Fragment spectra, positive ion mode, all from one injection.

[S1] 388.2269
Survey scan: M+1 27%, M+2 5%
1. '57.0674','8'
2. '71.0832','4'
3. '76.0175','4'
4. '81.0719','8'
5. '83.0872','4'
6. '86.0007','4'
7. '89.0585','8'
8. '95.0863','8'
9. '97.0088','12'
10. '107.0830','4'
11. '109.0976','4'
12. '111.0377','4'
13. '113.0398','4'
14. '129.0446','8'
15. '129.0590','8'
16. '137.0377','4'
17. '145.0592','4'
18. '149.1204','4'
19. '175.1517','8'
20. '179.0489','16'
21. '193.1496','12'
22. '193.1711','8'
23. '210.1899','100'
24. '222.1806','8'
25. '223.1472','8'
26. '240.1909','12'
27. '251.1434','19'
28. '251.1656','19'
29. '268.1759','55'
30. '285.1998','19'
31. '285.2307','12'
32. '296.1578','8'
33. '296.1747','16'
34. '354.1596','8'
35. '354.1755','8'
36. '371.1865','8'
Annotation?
Fragments with one fitting formula: 95.0863 C7H11+, 89.0585 C4H9O2+. Formula: undetermined. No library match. tR 3.3 min.

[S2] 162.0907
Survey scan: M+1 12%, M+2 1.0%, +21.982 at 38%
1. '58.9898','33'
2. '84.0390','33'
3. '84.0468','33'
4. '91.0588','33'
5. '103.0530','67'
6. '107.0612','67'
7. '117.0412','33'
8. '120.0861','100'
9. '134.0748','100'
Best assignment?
Best ion formula, uncertain: C10H12NO+. A better scan would help confirm this. Much of the strong signal is not assigned to this ion. tR 3.3 min.

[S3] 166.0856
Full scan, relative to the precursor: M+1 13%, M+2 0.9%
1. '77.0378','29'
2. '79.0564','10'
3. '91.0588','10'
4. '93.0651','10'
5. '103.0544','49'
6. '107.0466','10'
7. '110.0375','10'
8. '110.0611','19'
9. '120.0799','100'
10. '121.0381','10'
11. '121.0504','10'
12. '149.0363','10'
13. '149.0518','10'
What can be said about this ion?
[M+H]+ of C9H11NO2, probably Phenylalanine, NC(Cc1ccccc1)C(=O)O. tR 3.3 min.
Assigned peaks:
  m/z 77.0378 C6H5+ phenyl
  m/z 103.0544 C8H7+ (loss of CH5NO2)
  m/z 110.0611 C6H8NO+ (loss of C3H4O)
  m/z 120.0799 C8H10N+ phenylalanine immonium
Candidates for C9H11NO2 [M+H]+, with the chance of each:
  Phenylalanine, NC(Cc1ccccc1)C(=O)O, p=77%
  2-amino-2-cyclohepta-2,4,6-trien-1-ylacetic acid, NC(C(=O)O)C1C=CC=CC=C1, p=6%
  something else, p=17%

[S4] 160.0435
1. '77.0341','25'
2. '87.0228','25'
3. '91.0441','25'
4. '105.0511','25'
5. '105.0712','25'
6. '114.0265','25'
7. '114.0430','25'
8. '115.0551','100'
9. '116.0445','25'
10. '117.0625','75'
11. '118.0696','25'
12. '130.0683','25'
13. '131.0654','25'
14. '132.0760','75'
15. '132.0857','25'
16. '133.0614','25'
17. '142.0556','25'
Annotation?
Best ion formula, uncertain: C6H10NO2S+. Possibly formed in the source. Much of the strong signal is not assigned to this ion. The spectrum may be mixed. tR 3.4 min.

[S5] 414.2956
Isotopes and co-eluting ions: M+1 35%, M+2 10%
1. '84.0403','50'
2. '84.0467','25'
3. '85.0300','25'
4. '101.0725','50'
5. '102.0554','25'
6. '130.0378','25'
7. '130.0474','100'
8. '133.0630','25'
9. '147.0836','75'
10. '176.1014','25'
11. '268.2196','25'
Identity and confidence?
Ion formula C21H40N3O5+; adduct and structure open. A better scan would help confirm this. tR 3.3 min.

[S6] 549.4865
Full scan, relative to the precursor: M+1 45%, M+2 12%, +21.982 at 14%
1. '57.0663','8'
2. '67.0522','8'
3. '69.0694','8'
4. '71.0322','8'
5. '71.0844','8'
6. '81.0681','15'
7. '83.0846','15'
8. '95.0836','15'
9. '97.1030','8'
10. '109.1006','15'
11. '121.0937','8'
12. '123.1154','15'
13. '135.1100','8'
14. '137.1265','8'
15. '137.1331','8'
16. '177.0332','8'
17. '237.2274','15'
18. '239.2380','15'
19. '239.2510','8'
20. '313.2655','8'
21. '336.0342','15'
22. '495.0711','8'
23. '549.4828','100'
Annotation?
Best ion formula, uncertain: C35H65O4+. A better scan would help confirm this. tR 3.3 min.

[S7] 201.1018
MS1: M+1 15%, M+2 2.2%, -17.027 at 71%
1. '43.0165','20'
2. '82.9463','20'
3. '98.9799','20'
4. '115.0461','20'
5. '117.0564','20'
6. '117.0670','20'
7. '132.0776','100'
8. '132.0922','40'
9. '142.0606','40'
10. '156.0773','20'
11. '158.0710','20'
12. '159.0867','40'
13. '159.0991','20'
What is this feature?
Ion formula C12H13N2O+; adduct and structure open. A better scan would help confirm this. Much of the strong signal is not assigned to this ion. tR 3.3 min.

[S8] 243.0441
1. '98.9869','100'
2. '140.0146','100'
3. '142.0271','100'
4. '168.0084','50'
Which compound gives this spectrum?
Best ion formula, uncertain: C9H16KO3S+. Another ion of the same compound would help confirm this. Much of the strong signal is not assigned to this ion. The spectrum may be mixed. tR 3.4 min.

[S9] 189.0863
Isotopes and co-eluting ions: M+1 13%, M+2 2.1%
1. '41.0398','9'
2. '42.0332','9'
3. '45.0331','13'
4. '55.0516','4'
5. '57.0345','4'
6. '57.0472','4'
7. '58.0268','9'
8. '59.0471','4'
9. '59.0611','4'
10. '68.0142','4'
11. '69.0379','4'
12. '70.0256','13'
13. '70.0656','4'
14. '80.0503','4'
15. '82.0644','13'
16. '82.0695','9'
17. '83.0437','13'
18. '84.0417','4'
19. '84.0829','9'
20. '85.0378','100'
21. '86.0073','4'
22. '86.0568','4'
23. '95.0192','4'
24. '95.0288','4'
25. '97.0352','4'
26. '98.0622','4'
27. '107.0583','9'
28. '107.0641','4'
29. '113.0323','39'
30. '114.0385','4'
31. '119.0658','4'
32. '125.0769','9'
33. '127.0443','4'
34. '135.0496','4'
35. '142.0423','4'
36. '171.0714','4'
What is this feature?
Best ion formula, uncertain: C7H13N2O4+. tR 3.3 min.

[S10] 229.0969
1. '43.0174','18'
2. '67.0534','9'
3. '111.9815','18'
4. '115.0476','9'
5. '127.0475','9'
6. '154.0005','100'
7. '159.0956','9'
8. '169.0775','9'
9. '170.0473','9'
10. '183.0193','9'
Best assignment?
Ion formula C13H13N2O2+; adduct and structure open. A better scan would help confirm this. Much of the strong signal is not assigned to this ion. The spectrum may be mixed. tR 3.3 min.

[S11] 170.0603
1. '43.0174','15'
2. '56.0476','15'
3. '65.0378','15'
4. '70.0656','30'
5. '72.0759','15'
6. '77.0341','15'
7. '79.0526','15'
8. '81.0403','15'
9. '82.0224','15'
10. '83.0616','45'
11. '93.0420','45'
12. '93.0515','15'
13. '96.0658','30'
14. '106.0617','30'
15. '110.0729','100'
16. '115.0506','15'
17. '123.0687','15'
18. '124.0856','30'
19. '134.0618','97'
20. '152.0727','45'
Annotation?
Best ion formula, uncertain: C11H8NO+. Another ion of the same compound would help confirm this. Much of the strong signal is not assigned to this ion. The spectrum may be mixed. tR 3.3 min.

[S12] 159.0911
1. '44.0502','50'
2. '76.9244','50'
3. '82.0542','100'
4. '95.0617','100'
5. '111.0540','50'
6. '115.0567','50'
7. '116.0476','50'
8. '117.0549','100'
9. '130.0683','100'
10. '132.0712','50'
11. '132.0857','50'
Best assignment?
Ion formula C10H11N2+; adduct and structure open. A better scan would help confirm this. Much of the strong signal is not assigned to this ion. The spectrum may be mixed. tR 3.3 min.

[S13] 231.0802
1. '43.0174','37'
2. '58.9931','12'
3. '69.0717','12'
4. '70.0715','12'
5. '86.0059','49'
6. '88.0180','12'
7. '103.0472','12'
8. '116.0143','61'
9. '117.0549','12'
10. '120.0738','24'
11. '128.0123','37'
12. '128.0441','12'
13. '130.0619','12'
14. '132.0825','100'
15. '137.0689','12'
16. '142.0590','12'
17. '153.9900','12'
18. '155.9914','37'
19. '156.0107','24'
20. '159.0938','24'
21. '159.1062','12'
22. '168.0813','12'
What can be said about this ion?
Fragments with one fitting formula: 43.0174 C2H3O+. Formula: undetermined. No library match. The spectrum may be mixed. tR 3.3 min.

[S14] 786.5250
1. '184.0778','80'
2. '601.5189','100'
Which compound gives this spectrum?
Ion C42H77NO10P+, likely [M+H]+ of C42H76NO10P; structure open. The spectrum may be mixed. tR 3.4 min.
Assigned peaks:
  m/z 601.5189 C39H69O4+

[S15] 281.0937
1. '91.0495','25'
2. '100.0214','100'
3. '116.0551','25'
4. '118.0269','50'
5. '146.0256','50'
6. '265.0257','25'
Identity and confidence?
Ion C13H17N2O3S+, likely [M+H]+ of C13H16N2O3S; structure open. Likely class: Carboxylic acids and derivatives. A better scan would help confirm this. tR 3.3 min.
Assigned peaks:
  m/z 91.0495 C2H7N2O2+
  m/z 100.0214 C4H6NS+
  m/z 146.0256 C5H8NO2S+
Candidates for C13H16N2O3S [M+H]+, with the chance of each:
  O=C(Cc1ccccc1)NCC1NC(C(=O)O)CS1, p=35%
  something else, p=65%

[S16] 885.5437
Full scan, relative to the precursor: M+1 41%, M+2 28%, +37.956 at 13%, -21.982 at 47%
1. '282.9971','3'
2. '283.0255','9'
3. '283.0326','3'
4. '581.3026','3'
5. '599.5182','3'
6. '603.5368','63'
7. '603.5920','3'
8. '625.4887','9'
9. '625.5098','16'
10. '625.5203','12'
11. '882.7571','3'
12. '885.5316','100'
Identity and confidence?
Ion C47H82O13P+, likely [M+H]+ of C47H81O13P; structure open. A better scan would help confirm this. tR 3.3 min.
Assigned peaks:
  m/z 282.9971 C11H8O7P+
  m/z 581.3026 C27H50O11P+
  m/z 603.5368 C39H71O4+

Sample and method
Species: Homo sapiens
MS platform: ABI Sciex 6600 TripleTOF
Sample: material: Cultured cells; strain: PLC/PRF/5 (PLC) hepatocellular carcinoma cell line; genotype: wild type; chromatography: HILIC; ACQUITY UPLC BEH Amide (100 x 2.1mm,1.7um)
Title: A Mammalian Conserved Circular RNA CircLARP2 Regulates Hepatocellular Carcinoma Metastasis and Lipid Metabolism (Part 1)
